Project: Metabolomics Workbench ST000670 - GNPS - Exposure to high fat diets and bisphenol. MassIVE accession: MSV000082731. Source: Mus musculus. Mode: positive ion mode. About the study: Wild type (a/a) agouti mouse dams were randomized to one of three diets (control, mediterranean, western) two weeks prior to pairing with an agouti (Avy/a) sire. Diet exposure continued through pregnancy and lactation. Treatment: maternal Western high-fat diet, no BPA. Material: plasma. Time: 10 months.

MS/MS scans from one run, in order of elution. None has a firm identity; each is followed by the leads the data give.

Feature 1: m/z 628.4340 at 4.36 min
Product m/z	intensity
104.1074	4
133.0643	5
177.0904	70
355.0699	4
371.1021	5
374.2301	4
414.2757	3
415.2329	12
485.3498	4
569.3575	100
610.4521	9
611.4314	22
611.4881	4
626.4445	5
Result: Probably LPC 24:1, C32H64NO7P, as [M+Na]+.
Peak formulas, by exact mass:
m/z 104.1074 C5H14NO+
m/z 133.0643 C9H9O+
m/z 177.0904 C11H13O2+
m/z 374.2301 C15H37NO7P+
m/z 569.3575 C29H55NaO7P+

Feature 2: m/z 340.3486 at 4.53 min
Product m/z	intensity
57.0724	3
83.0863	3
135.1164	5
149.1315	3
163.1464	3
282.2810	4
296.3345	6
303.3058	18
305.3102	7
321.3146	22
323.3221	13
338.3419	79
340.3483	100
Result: Ion formula probably C22H44NO+. The selected precursor is its M+2 isotope peak.

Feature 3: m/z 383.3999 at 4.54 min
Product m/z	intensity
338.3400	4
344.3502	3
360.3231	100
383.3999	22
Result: Ion formula probably C24H51N2O+. A better scan would help confirm this. Much of the strong signal is not assigned to this ion.

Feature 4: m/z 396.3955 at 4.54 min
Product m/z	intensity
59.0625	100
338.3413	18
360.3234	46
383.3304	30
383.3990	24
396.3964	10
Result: Ion formula probably C24H50N3O+. Another ion of the same compound would help confirm this. Much of the strong signal is not assigned to this ion.

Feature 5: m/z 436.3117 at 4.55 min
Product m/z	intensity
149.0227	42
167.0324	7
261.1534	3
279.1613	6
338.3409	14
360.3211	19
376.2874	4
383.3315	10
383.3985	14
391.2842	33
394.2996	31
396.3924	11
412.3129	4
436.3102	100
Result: Ion formula probably C29H43NP+. Possibly formed in the source. Much of the strong signal is not assigned to this ion.

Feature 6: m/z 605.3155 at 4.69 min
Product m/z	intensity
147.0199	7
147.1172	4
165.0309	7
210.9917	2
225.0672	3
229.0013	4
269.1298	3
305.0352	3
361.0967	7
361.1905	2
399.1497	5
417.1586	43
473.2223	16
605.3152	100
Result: Ion C33H51O6P2+, likely [M+H]+ of C33H50O6P2; structure open.
Peak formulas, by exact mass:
m/z 147.0199 C5H8O3P+
m/z 147.1172 C11H15+
m/z 210.9917 C5H9O5P2+
m/z 225.0672 C11H14O3P+
m/z 229.0013 C5H11O6P2+
m/z 269.1298 C14H22O3P+
m/z 361.0967 C15H23O6P2+
m/z 399.1497 C19H29O5P2+
m/z 417.1586 C19H31O6P2+
m/z 605.3152 C33H51O6P2+ (precursor)
Chance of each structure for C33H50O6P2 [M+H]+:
Bis (2,4-di-tert-butylphenyl) pentaerythritol diphosphite, CC(C)(C)c1ccc(OP2OCC3(CO2)COP(Oc2ccc(C(C)(C)C)cc2C(C)(C)C)OC3)c(C(C)(C)C)c1, p=30%
CC(C)(C)c1cccc(C(C)(C)C)c1OP1OCC2(CO1)COP(Oc1c(C(C)(C)C)cccc1C(C)(C)C)OC2, p=11%
CC(C)Cc1ccc(OP2OCC3(COP(Oc4ccc(C(C)(C)C)cc4CC(C)C)OC3)CO2)c(C(C)(C)C)c1, p=8%
none of these, p=51%

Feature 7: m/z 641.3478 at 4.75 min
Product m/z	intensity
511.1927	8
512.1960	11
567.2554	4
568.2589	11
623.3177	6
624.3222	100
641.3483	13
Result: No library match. Formula candidates: C28H53N2O14+ 0.17. Mass differences fit NH3 to 624.3222.

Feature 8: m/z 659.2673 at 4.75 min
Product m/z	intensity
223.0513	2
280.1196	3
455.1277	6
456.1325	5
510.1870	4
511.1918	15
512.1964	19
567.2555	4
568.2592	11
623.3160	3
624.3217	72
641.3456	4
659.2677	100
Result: Ion formula probably C33H50KO7P2+. Another ion of the same compound would help confirm this.
